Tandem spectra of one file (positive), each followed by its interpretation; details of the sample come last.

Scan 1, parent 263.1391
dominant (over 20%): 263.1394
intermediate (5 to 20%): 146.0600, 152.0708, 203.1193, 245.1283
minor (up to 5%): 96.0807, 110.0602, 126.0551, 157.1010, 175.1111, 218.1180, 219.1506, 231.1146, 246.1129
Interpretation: Small ions: 157.1010 C12H13+, 152.0708 C8H10NO2+, 126.0551 C6H8NO2+, 110.0602 C6H8NO+, 96.0807 C6H10N+. Retention 248 s.

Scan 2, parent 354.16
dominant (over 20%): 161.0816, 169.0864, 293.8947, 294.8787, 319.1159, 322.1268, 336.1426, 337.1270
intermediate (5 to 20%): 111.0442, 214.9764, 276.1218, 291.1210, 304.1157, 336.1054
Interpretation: Probably not a sample metabolite as such: calcium adduct ion, CaC16H28NO5+. Estimated probability 0.63. Retention 249 s.

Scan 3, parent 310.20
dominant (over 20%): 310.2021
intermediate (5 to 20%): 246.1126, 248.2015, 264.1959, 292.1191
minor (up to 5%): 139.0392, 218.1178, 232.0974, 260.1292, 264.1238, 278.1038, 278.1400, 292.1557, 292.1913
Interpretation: Small ions: 139.0392 C7H7O3+. Retention 250 s.

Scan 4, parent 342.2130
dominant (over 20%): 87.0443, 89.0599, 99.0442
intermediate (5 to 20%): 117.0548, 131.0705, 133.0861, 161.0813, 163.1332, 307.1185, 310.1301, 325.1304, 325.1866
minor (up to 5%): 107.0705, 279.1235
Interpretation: Small ions: 163.1332 C8H19O3+, 133.0861 C6H13O3+, 131.0705 C6H11O3+, 117.0548 C5H9O3+, 99.0442 C5H7O2+, 89.0599 C4H9O2+, 87.0443 C4H7O2+. Retention 250 s.

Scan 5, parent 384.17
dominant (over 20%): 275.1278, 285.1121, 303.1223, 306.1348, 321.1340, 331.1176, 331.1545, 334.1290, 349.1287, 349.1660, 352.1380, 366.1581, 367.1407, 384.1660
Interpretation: Likely metal adduct ion. Estimated probability 0.78. Retention 251 s.

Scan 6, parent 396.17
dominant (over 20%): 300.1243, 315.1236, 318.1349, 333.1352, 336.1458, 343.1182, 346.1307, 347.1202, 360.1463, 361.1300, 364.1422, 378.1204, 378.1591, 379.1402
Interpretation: Likely metal adduct ion. Estimated probability 0.69. Retention 252 s.

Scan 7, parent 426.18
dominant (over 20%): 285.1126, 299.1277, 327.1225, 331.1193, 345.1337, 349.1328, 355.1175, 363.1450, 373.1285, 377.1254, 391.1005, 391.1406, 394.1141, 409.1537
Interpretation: No confident match or formula. Retention 252 s.

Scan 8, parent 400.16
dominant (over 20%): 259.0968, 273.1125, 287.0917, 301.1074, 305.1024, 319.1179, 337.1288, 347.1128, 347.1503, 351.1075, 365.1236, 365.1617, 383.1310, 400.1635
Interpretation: Unassigned. Retention 253 s.

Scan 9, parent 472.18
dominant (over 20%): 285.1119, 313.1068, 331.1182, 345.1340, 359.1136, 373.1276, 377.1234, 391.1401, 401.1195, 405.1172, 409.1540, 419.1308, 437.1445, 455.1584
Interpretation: Not annotated. Retention 253 s.

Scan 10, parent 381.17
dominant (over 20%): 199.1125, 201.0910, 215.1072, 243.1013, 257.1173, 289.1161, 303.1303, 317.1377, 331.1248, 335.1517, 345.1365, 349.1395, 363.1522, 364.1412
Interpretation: No confident match or formula. Retention 253 s.

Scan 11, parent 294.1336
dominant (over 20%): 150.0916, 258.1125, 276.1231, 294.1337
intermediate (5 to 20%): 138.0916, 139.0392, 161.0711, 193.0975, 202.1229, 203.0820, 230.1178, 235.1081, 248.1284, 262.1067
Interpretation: Small ions: 150.0916 C9H12NO+, 139.0392 C7H7O3+, 138.0916 C8H12NO+. Retention 254 s.

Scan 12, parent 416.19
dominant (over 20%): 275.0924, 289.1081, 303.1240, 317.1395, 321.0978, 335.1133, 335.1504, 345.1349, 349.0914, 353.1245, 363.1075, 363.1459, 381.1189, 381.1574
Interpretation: No confident match or formula. Retention 255 s.

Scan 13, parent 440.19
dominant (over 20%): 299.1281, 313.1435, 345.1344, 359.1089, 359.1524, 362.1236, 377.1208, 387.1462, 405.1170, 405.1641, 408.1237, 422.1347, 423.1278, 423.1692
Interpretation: No confident match or formula. Retention 255 s.

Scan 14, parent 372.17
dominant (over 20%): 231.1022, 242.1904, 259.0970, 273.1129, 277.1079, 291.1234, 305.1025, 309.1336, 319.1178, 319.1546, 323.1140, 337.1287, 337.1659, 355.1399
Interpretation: Probably not a sample metabolite as such: calcium adduct ion, CaC16H30NO6+. Estimated probability 0.80. Retention 257 s.

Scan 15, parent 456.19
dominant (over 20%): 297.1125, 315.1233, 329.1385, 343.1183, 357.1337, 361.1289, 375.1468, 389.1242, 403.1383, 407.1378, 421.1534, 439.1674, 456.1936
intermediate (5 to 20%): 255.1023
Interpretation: Probably not a sample metabolite as such: iron adduct ion, FeC18H37N2O6Na+. Estimated probability 0.56. Retention 259 s.

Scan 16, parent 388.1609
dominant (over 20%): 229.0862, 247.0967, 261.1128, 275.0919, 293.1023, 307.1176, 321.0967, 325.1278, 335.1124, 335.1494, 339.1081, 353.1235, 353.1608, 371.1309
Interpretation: Unassigned. Retention 260 s.

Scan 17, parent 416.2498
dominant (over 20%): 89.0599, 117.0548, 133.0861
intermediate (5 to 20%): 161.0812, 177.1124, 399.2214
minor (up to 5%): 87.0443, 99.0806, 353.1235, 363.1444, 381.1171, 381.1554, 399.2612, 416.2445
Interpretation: Small ions: 161.0812 C7H13O4+, 133.0861 C6H13O3+, 117.0548 C5H9O3+, 89.0599 C4H9O2+. Retention 261 s.

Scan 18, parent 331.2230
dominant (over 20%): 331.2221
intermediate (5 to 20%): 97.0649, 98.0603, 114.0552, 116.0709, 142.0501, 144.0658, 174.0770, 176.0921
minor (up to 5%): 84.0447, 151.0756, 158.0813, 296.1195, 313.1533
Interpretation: Small ions: 158.0813 C7H12NO3+, 151.0756 C9H11O2+, 144.0658 C6H10NO3+, 142.0501 C6H8NO3+, 116.0709 C5H10NO2+, 114.0552 C5H8NO2+, 98.0603 C5H8NO+, 97.0649 C6H9O+, 84.0447 C4H6NO+. Retention 261 s.

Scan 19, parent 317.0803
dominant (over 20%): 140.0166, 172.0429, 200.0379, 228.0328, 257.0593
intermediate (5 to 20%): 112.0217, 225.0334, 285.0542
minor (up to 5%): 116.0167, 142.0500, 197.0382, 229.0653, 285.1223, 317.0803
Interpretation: Not annotated. Retention 261 s.

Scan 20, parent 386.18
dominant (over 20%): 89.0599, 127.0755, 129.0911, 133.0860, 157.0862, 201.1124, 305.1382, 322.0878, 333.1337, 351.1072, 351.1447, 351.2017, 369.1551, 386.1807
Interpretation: Small ions: 157.0862 C8H13O3+, 133.0860 C6H13O3+, 129.0911 C7H13O2+, 127.0755 C7H11O2+, 89.0599 C4H9O2+. Retention 262 s.

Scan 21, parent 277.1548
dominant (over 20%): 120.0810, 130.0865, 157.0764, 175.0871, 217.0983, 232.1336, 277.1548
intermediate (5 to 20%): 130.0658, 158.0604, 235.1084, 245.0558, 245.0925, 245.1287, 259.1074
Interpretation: Small ions: 157.0764 C10H9N2+, 130.0865 C6H12NO2+, 120.0810 C8H10N+. Retention 263 s.

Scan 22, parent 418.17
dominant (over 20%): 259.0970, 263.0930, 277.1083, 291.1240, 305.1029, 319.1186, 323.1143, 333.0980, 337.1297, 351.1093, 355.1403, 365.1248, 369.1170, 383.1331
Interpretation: Unknown. Retention 263 s.

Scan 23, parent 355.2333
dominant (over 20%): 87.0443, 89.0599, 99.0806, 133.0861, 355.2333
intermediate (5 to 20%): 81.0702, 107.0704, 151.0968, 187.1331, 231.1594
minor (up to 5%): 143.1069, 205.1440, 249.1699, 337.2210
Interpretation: Small ions: 151.0968 C6H15O4+, 133.0861 C6H13O3+, 107.0704 C4H11O3+, 99.0806 C6H11O+, 89.0599 C4H9O2+, 87.0443 C4H7O2+, 81.0702 C6H9+. Retention 266 s.

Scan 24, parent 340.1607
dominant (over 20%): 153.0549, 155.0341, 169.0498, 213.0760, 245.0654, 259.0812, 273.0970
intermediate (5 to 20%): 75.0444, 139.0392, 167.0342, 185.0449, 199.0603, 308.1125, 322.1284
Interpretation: Small ions: 139.0392 C7H7O3+, 75.0444 C3H7O2+. Retention 267 s.

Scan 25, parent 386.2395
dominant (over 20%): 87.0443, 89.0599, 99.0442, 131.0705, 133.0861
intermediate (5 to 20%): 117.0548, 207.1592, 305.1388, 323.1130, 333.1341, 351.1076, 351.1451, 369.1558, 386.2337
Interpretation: Small ions: 133.0861 C6H13O3+, 131.0705 C6H11O3+, 117.0548 C5H9O3+, 99.0442 C5H7O2+, 89.0599 C4H9O2+, 87.0443 C4H7O2+. Retention 267 s.

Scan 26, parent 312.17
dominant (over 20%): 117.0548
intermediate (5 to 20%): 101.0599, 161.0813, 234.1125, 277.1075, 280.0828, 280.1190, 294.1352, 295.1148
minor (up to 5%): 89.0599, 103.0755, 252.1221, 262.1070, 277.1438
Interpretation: Small ions: 161.0813 C7H13O4+, 117.0548 C5H9O3+, 101.0599 C5H9O2+. Retention 267 s.

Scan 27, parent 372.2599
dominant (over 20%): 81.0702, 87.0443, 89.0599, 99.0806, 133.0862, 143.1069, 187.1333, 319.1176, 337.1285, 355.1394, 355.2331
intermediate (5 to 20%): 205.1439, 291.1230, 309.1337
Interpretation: Small ions: 143.1069 C8H15O2+, 133.0862 C6H13O3+, 99.0806 C6H11O+, 89.0599 C4H9O2+, 87.0443 C4H7O2+, 81.0702 C6H9+. Retention 269 s.

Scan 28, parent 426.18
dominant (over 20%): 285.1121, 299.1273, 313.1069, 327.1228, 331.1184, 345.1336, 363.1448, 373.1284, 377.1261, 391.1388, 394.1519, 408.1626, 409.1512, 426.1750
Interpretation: Unknown. Retention 273 s.

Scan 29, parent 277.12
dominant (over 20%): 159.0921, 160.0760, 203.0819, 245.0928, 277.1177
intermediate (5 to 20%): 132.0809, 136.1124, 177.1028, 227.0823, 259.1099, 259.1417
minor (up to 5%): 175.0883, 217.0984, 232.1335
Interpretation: Small ions: 159.0921 C10H11N2+, 136.1124 C9H14N+, 132.0809 C9H10N+. Retention 274 s.

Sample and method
Source given for the study: environmental samples
Acquired on: Q Exactive
Preparation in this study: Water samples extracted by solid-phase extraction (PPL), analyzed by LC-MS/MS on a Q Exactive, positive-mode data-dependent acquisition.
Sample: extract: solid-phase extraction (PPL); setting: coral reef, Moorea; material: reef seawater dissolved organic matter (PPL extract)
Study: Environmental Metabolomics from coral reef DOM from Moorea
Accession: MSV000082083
